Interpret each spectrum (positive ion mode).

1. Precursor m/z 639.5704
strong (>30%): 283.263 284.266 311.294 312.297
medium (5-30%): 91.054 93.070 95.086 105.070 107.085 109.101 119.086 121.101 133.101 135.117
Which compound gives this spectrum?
Reads as inorganic or metal-containing ion. This scan alone may not settle the call. Eluted at 60.4 min.

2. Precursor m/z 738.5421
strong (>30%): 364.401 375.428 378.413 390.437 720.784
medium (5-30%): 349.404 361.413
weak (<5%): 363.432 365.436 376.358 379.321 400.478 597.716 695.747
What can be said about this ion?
Tentative composition C42H77NO7P+. Some main peaks are unassigned, so the spectrum may be mixed. Eluted at 57.6 min.

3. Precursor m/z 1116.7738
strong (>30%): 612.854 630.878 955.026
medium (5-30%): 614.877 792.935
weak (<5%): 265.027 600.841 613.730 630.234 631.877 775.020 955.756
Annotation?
Tentative composition C60H110NO17+. This scan alone may not settle the call. Some main peaks are unassigned, so the spectrum may be mixed. Eluted at 59.8 min.

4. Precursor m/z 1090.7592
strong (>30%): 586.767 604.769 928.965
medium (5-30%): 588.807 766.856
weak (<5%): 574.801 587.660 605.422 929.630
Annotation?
Ion formula C58H108NO17+; adduct and structure open. This scan alone may not settle the call. Some main peaks are unassigned, so the spectrum may be mixed. Eluted at 59.9 min.

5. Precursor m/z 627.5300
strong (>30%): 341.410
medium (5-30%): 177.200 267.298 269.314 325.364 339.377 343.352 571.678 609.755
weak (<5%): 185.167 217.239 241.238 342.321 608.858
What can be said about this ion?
Tentative composition C41H71O4+. This scan alone may not settle the call. Some main peaks are unassigned, so the spectrum may be mixed. Eluted at 58.0 min.

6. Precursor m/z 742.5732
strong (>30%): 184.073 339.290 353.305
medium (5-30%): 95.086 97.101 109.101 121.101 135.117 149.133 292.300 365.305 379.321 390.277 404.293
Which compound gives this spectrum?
Tentative composition C42H81NO7P+. Eluted at 60.2 min.
Peak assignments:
  95.086 = C7H11+
  97.101 = C7H13+
  109.101 = C8H13+
  121.101 = C9H13+
  135.117 = C10H15+
  149.133 = C11H17+
  184.073 = C5H15NO4P+
  292.300 = C20H38N+
  339.290 = C21H39O3+
  353.305 = C22H41O3+
  365.305 = C23H41O3+
  379.321 = C24H43O3+

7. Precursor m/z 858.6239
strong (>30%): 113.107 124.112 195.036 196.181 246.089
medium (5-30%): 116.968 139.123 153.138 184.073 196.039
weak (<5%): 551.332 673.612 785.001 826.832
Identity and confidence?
Fragments with one fitting formula: 153.138 C9H17N2+, 139.123 C8H15N2+, 124.112 C8H14N+, 113.107 C6H13N2+. Eluted at 59.4 min.

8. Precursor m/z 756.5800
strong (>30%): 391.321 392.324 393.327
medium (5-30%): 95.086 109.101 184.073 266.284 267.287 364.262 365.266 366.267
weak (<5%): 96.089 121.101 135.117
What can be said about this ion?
Fragments with one fitting formula: 109.101 C8H13+, 95.086 C7H11+. Eluted at 60.1 min.

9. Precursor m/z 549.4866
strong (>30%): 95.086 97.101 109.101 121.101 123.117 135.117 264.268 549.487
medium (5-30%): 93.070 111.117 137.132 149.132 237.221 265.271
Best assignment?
Likely formula C35H66O5 ([M+H-H2O]+, ion C35H65O4+). This scan alone may not settle the call. Eluted at 59.3 min.
Peak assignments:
  93.070 = C7H9+
  95.086 = C7H11+
  97.101 = C7H13+
  109.101 = C8H13+
  111.117 = C8H15+
  121.101 = C9H13+
  123.117 = C9H15+
  135.117 = C10H15+
  137.132 = C10H17+
  149.132 = C11H17+
  237.221 = C16H29O+
  549.487 = precursor

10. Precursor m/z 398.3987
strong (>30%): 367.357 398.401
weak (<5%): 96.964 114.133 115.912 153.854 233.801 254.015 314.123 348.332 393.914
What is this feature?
Tentative composition C25H52NO2+. Eluted at 60.1 min.
Peak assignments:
  367.357 = C24H47O2+ (loss of CH5N)
  398.401 = precursor

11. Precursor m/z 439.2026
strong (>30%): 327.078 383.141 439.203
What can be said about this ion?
Likely formula C26H31O4P ([M+H]+, ion C26H32O4P+). Eluted at 59.5 min.
Peak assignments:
  327.078 = C18H16O4P+ (loss of C8H16)
  383.141 = C22H24O4P+ (loss of C4H8)
  439.203 = precursor
Structure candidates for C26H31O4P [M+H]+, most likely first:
  bis(4-tert-butylphenyl) phenyl phosphate, CC(C)(C)c1ccc(OP(=O)(Oc2ccccc2)Oc2ccc(C(C)(C)C)cc2)cc1, p=0.30
  bis(2-tert-butylphenyl) phenyl phosphate, CC(C)(C)c1ccccc1OP(=O)(Oc1ccccc1)Oc1ccccc1C(C)(C)C, p=0.12
  (2,4-ditert-butylphenyl) diphenyl phosphate, CC(C)(C)c1ccc(OP(=O)(Oc2ccccc2)Oc2ccccc2)c(C(C)(C)C)c1, p=0.03
  other, p=0.55

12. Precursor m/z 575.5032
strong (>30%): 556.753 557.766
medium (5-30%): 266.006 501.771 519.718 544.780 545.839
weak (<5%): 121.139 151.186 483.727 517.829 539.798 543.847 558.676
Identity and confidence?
Reads as inorganic or metal-containing ion. Eluted at 59.9 min.

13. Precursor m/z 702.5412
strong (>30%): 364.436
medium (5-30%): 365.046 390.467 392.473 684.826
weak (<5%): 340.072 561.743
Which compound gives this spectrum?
Tentative composition C39H77NO7P+. Some main peaks are unassigned, so the spectrum may be mixed. Eluted at 59.1 min.

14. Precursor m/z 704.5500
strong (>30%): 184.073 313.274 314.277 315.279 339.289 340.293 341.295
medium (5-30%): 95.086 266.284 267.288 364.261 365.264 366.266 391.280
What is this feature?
Fragments with one fitting formula: 95.086 C7H11+. Eluted at 58.2 min.

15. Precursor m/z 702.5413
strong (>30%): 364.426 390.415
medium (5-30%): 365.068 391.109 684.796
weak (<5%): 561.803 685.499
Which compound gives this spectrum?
Tentative composition C39H77NO7P+. Some main peaks are unassigned, so the spectrum may be mixed. Eluted at 58.2 min.

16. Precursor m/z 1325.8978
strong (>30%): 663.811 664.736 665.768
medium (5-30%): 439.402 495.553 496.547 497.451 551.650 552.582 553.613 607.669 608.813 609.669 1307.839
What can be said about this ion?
Tentative composition C84H127O8P2+. Another ion of the same compound would help confirm this. Some main peaks are unassigned, so the spectrum may be mixed. Eluted at 59.5 min.

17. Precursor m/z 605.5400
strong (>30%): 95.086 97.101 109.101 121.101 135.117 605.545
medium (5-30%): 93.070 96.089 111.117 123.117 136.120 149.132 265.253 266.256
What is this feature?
Fragments with one fitting formula: 149.132 C11H17+, 135.117 C10H15+, 123.117 C9H15+, 121.101 C9H13+, 111.117 C8H15+, 109.101 C8H13+, 97.101 C7H13+, 95.086 C7H11+, 93.070 C7H9+. Formula candidates: C39H74O2P+ (73% of fragment height); C41H69N2O+ (73% of fragment height). If right, neutral C39H73O2P, [M+H]+. Eluted at 57.5 min.

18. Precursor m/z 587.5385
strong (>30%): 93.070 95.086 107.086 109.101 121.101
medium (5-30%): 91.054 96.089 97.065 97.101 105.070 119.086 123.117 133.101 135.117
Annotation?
Tentative composition C39H71O3+. Eluted at 58.6 min.
Peak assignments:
  91.054 = C7H7+
  93.070 = C7H9+
  95.086 = C7H11+
  97.065 = C6H9O+
  97.101 = C7H13+
  105.070 = C8H9+
  107.086 = C8H11+
  109.101 = C8H13+
  119.086 = C9H11+
  121.101 = C9H13+
  123.117 = C9H15+
  133.101 = C10H13+
  135.117 = C10H15+

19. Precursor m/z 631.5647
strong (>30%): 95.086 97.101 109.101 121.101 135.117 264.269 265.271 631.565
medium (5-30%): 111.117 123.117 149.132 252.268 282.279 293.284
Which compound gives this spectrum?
Reads as inorganic or metal-containing ion. This scan alone may not settle the call. Eluted at 59.8 min.

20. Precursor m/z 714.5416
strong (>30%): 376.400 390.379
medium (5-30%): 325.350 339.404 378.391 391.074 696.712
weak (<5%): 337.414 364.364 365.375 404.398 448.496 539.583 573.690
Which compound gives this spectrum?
Ion formula C40H77NO7P+; adduct and structure open. This scan alone may not settle the call. Some main peaks are unassigned, so the spectrum may be mixed. Eluted at 57.4 min.

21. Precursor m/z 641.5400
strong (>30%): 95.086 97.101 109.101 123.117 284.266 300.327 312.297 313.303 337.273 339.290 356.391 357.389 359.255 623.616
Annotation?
Tentative composition C37H73N2O6+. Another ion of the same compound would help confirm this. Eluted at 60.5 min.
Peak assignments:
  95.086 = C7H11+
  97.101 = C7H13+
  109.101 = C8H13+
  123.117 = C9H15+
  300.327 = C19H42NO+
  337.273 = C21H37O3+
  339.290 = C21H39O3+
  356.391 = C23H50NO+
  359.255 = C18H35N2O5+

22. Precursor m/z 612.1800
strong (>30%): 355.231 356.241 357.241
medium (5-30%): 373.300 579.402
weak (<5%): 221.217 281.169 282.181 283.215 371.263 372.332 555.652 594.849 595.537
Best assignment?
Reads as siloxane background ion. This scan alone may not settle the call. Eluted at 59.2 min.

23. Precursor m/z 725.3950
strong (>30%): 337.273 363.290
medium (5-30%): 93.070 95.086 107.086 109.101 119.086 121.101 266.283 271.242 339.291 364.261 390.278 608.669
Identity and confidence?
Fragments with one fitting formula: 121.101 C9H13+, 119.086 C9H11+, 109.101 C8H13+, 107.086 C8H11+, 95.086 C7H11+, 93.070 C7H9+. Eluted at 60.3 min.

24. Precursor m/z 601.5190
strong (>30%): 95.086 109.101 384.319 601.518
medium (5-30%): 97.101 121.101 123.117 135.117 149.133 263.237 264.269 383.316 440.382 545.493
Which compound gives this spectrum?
Likely formula C39H70O5 ([M+H-H2O]+, ion C39H69O4+). Eluted at 60.5 min.
Peak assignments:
  95.086 = C7H11+
  97.101 = C7H13+
  109.101 = C8H13+
  121.101 = C9H13+
  123.117 = C9H15+
  135.117 = C10H15+
  149.133 = C11H17+
  263.237 = C18H31O+
  383.316 = C23H43O4+
  545.493 = C36H65O3+ (loss of C3H4O)
  601.518 = precursor

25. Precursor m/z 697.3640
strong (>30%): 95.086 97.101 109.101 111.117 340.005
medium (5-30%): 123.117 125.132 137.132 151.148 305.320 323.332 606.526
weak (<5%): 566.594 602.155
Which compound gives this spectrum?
Fragments with one fitting formula: 151.148 C11H19+, 137.132 C10H17+, 125.132 C9H17+, 123.117 C9H15+, 111.117 C8H15+, 109.101 C8H13+, 97.101 C7H13+, 95.086 C7H11+. Eluted at 60.0 min.

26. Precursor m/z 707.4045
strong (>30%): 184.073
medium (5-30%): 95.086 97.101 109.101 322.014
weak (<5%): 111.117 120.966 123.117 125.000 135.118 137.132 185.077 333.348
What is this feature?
Fragments with one fitting formula: 109.101 C8H13+, 97.101 C7H13+, 95.086 C7H11+. Eluted at 59.1 min.

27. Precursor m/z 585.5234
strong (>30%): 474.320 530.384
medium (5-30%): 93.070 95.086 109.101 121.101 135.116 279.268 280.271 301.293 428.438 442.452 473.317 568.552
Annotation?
Fragments with one fitting formula: 135.116 C10H15+, 121.101 C9H13+, 109.101 C8H13+, 95.086 C7H11+, 93.070 C7H9+. Eluted at 58.1 min.

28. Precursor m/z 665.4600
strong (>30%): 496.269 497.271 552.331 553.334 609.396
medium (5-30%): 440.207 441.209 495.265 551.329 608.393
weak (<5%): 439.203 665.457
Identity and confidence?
Tentative composition C42H64O4P+. What was isolated is the M+2 isotope of that ion. Eluted at 59.4 min.

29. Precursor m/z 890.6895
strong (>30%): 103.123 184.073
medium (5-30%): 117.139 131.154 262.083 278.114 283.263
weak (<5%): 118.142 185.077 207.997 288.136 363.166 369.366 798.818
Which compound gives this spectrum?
Fragments with one fitting formula: 131.154 C7H19N2+, 117.139 C6H17N2+, 103.123 C5H15N2+. Eluted at 59.0 min.

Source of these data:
Sample origin: Homo sapiens
Mass spectrometer: LTQ Orbitrap Velos
Study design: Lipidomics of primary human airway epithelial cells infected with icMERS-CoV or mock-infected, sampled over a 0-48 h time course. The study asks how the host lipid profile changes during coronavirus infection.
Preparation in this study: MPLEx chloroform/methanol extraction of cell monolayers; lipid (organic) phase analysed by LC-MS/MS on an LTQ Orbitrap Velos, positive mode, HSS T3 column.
This injection: material: primary human airway epithelial cells; time: 0 h; method: lipidomics LC-MS/MS positive mode, HSS T3 column, LTQ Orbitrap Velos; treatment: mock infection
Title: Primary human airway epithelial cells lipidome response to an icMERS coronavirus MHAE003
